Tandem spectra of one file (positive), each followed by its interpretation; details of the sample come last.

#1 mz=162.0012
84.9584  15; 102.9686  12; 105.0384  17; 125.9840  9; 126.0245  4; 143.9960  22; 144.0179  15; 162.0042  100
Reads as inorganic or metal-containing ion. This scan alone may not settle the call. tR 109 s.

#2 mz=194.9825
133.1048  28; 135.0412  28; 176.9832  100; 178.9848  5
Reads as inorganic or metal-containing ion. This scan alone may not settle the call. tR 109 s.

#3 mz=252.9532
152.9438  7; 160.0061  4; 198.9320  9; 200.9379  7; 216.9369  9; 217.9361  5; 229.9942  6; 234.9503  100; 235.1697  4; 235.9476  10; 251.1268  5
Reads as inorganic or metal-containing ion. tR 113 s.

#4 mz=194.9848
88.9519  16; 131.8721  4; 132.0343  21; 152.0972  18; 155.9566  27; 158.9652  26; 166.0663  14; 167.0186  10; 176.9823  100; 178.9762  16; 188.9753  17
Reads as inorganic or metal-containing ion. This scan alone may not settle the call. tR 114 s.

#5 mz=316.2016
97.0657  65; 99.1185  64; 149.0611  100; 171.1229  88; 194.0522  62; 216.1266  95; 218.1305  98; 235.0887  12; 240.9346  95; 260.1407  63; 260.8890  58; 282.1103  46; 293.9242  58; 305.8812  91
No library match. Ranked ion formulas (unconfirmed): C18H26N3O2+ 0.20; C16H31NO3P+ 0.09. Mass differences fit C4H8 to 260.1407. By mass alone: 99.1185 C7H15+. tR 121 s.

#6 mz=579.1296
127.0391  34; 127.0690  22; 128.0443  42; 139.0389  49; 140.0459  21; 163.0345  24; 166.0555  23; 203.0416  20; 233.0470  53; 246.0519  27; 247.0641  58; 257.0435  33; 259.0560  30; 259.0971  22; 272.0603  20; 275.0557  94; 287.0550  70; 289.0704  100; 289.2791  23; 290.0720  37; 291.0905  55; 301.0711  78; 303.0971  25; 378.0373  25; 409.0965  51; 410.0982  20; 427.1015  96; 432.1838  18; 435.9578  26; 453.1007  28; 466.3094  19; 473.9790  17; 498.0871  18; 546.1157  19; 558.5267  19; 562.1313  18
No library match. Ranked ion formulas (unconfirmed): C24H28NaO15+ 0.13. tR 123 s.

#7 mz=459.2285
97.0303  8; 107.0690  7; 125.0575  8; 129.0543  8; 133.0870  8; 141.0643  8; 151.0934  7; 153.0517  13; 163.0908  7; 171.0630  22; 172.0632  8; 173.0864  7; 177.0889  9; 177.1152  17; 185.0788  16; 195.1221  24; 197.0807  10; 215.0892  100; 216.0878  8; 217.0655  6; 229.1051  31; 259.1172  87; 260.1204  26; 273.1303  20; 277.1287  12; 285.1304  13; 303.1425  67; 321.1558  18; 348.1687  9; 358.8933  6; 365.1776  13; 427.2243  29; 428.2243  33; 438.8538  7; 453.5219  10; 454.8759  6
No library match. No confident formula. By mass alone: 107.0690 C4H11O3+, 97.0303 C5H5O2+. tR 134 s.

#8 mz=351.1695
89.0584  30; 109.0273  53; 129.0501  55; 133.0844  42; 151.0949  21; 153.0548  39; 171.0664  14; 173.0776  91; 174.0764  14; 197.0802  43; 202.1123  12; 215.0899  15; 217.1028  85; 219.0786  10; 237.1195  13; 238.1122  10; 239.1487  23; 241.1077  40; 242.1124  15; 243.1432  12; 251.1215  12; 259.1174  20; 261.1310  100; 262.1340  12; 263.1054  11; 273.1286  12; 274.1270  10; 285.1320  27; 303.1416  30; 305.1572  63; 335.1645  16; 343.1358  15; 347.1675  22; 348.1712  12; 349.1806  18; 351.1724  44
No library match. No confident formula. By mass alone: 89.0584 C4H9O2+. Possible markers: 89.0584 (polyethylene glycol unit). tR 167 s.

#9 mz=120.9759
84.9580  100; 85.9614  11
Reads as inorganic or metal-containing ion. This scan alone may not settle the call. tR 240 s.

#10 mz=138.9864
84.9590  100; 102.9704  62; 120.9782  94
Reads as inorganic or metal-containing ion. This scan alone may not settle the call. tR 243 s.

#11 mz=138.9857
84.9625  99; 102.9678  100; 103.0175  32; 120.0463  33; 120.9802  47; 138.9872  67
Reads as inorganic or metal-containing ion. This scan alone may not settle the call. tR 246 s.

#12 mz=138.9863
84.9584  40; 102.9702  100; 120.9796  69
Reads as inorganic or metal-containing ion. This scan alone may not settle the call. tR 253 s.

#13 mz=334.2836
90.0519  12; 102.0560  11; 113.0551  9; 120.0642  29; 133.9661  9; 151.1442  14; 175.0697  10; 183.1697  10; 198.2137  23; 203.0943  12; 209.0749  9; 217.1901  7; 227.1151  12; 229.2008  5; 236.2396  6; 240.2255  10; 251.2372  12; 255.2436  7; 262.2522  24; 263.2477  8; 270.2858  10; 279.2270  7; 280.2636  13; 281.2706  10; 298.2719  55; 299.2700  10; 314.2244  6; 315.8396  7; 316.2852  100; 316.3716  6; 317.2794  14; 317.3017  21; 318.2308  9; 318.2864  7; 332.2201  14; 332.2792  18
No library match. No confident formula. By mass alone: 120.0642 C4H10NO3+, 102.0560 C4H8NO2+. tR 290 s.

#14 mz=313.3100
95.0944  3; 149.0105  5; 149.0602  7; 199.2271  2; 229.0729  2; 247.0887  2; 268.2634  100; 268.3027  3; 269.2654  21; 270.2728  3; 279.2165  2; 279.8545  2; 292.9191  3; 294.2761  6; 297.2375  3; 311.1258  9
Ion formula probably C20H41O2+. This scan alone may not settle the call. tR 322 s.

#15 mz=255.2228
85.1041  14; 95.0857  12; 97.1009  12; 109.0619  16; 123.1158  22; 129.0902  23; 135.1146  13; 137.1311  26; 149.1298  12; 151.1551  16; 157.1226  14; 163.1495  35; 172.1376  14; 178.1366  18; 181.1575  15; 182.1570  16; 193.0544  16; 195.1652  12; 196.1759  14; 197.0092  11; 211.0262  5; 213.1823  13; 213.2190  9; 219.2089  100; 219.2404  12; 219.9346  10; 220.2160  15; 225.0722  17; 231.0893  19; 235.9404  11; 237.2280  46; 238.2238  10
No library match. No confident formula. tR 365 s.

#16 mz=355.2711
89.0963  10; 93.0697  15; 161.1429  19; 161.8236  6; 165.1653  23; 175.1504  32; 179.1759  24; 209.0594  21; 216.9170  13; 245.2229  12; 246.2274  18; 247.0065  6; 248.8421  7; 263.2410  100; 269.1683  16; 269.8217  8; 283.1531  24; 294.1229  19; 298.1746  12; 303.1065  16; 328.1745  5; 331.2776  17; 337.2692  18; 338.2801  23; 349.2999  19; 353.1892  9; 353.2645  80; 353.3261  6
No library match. No confident formula. By mass alone: 165.1653 C12H21+, 89.0963 C5H13O+. tR 423 s.

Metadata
Species: Homo sapiens
Mass spectrometer: maXis
Material: facial skin swab
Clinical group: healthy
Method: C18 reverse phase, ESI positive, maXis
Extract: ethanol-water 1:1
Project: Shiseido skin samples
Repository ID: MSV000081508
